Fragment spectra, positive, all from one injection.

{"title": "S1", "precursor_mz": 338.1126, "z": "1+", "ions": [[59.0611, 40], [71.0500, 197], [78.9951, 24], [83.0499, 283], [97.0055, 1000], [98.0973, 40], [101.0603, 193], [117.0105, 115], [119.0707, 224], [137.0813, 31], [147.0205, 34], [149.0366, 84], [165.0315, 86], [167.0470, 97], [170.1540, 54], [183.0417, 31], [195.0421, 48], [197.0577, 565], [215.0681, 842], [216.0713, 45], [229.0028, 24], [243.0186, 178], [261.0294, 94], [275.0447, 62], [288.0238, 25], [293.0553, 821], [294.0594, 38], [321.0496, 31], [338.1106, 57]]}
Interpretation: Neutral losses: C2H7N to 293.0553. Low-mass fragments fit 119.0707 C5H11O3+, 71.0500 C4H7O+. No confident formula. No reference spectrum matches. Elutes at 1.8 min.

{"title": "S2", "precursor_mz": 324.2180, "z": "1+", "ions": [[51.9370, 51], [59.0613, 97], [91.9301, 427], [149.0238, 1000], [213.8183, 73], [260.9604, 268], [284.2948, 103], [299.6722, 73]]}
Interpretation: C18H30NO4+; most likely C18H26O4 as [M+NH4]+. No structure assigned. Likely class: Benzene and substituted derivatives. Confidence 0.76. Elutes at 1.0 min.
Ranked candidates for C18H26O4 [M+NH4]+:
  Dipentyl phthalate, CCCCCOC(=O)c1ccccc1C(=O)OCCCCC, p=8%
  1-O-hexyl 2-O-(2-methylpropyl) benzene-1,2-dicarboxylate, CCCCCCOC(=O)c1ccccc1C(=O)OCC(C)C, p=3%
  1-O-butyl 2-O-hexyl benzene-1,2-dicarboxylate, CCCCCCOC(=O)c1ccccc1C(=O)OCCCC, p=3%
  not listed, p=86%

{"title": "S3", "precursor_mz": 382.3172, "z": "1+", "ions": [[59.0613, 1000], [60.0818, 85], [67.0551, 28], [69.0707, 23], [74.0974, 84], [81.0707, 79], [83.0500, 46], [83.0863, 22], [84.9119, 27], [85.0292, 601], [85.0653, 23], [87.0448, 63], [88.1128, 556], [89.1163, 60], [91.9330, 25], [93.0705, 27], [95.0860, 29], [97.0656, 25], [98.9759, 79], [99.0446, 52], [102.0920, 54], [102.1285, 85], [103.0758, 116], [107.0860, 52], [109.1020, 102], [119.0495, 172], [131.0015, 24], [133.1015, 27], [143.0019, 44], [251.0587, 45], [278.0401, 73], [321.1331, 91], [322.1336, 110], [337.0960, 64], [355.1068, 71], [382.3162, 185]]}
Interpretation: Low-mass fragments fit 88.1128 C5H14N+, 85.0292 C4H5O2+, 59.0613 C2H7N2+. Often a marker: 85.0292 (the acylcarnitine marker); isomers are possible. Ranked ion formulas (unconfirmed): C20H40N5O2+ 0.13. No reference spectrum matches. Elutes at 1.9 min.

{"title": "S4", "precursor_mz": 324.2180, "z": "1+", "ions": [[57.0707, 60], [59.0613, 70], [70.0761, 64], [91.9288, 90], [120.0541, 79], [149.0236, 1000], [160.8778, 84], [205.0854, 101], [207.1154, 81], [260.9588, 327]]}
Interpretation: C18H30NO4+; most likely C18H26O4 as [M+NH4]+. No structure assigned. Likely class: Benzene and substituted derivatives. A better scan would help confirm this. Confidence 0.74. Elutes at 0.2 min.
Ranked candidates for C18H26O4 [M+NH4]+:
  Dipentyl phthalate, CCCCCOC(=O)c1ccccc1C(=O)OCCCCC, p=7%
  1-O-hexyl 2-O-(2-methylpropyl) benzene-1,2-dicarboxylate, CCCCCCOC(=O)c1ccccc1C(=O)OCC(C)C, p=3%
  1-O-butyl 2-O-hexyl benzene-1,2-dicarboxylate, CCCCCCOC(=O)c1ccccc1C(=O)OCCCC, p=3%
  not listed, p=87%

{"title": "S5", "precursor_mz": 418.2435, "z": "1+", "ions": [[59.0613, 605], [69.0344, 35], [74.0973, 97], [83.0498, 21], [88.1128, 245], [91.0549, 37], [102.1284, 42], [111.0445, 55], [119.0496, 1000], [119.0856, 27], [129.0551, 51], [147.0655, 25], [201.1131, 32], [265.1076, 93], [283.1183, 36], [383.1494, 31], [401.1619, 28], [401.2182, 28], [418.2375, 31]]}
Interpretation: Best ion formula, uncertain: C20H36NO8+. The call may need more than this one scan. Confidence 0.72. Elutes at 1.9 min.

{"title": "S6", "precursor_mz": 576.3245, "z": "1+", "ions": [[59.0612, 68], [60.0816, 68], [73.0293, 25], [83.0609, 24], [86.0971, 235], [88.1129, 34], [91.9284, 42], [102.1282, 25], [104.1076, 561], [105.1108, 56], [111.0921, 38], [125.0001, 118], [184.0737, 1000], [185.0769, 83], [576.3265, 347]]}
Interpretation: Assigned ions: 125.0001 C2H6O4P+, 104.1076 C5H14NO+, 86.0971 C5H12N+, 60.0816 C3H10N+. C28H51NO9P+; most likely C28H50NO9P as [M+H]+. No structure assigned. Likely class: Glycerophospholipids. Confidence 0.96. Elutes at 2.2 min.

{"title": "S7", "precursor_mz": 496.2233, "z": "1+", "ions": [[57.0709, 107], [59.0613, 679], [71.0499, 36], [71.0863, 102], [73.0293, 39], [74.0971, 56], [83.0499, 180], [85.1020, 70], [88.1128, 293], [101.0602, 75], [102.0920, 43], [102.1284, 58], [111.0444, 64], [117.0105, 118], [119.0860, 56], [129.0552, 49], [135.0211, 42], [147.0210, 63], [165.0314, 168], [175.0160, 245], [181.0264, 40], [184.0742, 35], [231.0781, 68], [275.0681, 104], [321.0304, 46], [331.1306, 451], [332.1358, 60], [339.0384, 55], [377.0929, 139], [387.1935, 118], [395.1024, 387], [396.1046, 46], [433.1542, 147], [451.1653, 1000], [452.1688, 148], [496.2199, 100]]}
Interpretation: Main product ions: 451.1653 C19H33O8P2+, 395.1024 C15H25O8P2+. Best ion formula, uncertain: C21H40NO8P2+. Confidence 0.51. Elutes at 1.9 min.

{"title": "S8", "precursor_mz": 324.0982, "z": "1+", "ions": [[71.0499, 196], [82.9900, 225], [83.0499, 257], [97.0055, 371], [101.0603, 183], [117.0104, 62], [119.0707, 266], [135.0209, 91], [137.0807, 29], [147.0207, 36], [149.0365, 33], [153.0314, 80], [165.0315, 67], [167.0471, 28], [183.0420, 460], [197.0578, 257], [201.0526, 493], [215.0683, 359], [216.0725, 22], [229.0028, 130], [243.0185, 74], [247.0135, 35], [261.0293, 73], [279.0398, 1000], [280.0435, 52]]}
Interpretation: Low-mass fragments fit 119.0707 C5H11O3+, 71.0499 C4H7O+. Ranked ion formulas (unconfirmed): C10H24KNO6P+ 0.08. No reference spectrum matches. Elutes at 1.5 min.

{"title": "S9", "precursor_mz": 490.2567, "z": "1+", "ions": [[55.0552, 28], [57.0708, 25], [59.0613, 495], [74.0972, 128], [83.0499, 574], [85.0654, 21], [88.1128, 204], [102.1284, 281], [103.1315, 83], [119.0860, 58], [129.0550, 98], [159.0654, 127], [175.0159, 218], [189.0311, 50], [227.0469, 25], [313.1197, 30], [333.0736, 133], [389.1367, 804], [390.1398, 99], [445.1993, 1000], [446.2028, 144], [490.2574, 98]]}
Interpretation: Neutral losses: C2H7N to 445.1993. Low-mass fragments fit 102.1284 C6H16N+, 88.1128 C5H14N+, 59.0613 C2H7N2+. No confident formula. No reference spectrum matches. Elutes at 2.4 min.

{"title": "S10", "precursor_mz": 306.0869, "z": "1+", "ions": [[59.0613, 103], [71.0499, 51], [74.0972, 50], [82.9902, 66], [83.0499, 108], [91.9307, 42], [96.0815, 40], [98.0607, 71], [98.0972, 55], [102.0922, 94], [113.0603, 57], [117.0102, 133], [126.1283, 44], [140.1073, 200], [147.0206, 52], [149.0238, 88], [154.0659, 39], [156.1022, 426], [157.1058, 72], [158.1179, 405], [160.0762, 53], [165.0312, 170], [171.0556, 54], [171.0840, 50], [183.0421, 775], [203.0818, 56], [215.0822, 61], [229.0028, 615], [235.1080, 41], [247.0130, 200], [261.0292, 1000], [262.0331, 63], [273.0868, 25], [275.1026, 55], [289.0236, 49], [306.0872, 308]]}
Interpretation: Neutral losses: C2H7N to 261.0292. Low-mass fragments fit 98.0972 C6H12N+, 74.0972 C4H12N+, 59.0613 C2H7N2+. Ranked ion formulas (unconfirmed): C9H16N5O5S+ 0.16. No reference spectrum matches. Elutes at 1.8 min.

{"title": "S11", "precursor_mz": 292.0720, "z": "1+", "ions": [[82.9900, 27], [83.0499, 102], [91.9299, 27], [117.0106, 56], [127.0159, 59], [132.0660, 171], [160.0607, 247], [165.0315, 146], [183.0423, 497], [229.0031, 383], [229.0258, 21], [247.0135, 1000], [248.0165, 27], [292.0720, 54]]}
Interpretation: Probably not a sample metabolite as such: calcium adduct ion, CaC9H18NO7+. Confidence 0.60. Elutes at 1.5 min.

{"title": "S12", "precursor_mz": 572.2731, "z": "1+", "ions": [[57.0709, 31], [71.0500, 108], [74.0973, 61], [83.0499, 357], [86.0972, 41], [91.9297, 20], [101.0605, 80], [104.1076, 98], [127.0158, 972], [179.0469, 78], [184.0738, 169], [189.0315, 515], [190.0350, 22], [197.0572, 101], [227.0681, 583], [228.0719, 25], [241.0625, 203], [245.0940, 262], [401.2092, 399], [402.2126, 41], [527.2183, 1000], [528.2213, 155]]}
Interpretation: Neutral losses: C2H7N to 527.2183. Low-mass fragments fit 104.1076 C5H14NO+, 74.0973 C4H12N+, 71.0500 C4H7O+. No confident formula. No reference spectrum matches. Elutes at 2.1 min.

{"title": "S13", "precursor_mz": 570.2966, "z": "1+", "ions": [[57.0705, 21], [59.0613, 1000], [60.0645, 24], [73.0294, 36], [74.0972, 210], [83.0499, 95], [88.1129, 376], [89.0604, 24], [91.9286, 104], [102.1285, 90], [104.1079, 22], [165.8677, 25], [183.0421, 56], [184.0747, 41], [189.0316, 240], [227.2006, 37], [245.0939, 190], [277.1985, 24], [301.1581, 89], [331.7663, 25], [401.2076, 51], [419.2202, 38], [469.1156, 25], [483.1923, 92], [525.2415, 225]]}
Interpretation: Neutral losses: C2H7N to 525.2415. Low-mass fragments fit 88.1129 C5H14N+, 74.0972 C4H12N+, 59.0613 C2H7N2+. No confident formula. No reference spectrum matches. Elutes at 2.4 min.

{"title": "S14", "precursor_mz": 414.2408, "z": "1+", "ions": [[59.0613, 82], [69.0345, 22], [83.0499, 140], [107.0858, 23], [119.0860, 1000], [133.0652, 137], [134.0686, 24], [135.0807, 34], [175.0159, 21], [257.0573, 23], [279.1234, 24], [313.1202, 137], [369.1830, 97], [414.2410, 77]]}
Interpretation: Low-mass fragments fit 119.0860 C9H11+, 59.0613 C2H7N2+. No confident formula. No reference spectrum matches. Elutes at 2.4 min.

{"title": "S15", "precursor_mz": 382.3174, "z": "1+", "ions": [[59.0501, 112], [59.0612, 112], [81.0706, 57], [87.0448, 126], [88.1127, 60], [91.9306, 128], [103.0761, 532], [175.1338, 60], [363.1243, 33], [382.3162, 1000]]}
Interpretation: Low-mass fragments fit 87.0448 C4H7O2+, 59.0612 C2H7N2+, 59.0501 C3H7O+. No confident formula. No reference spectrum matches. Elutes at 1.1 min.

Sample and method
Source: Homo sapiens
MS platform: Q-Exactive
Preparation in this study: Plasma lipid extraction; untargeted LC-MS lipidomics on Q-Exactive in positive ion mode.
Method: positive mode LC-MS, Q-Exactive
Material: plasma
Clinical group: early-stage lung cancer
Title: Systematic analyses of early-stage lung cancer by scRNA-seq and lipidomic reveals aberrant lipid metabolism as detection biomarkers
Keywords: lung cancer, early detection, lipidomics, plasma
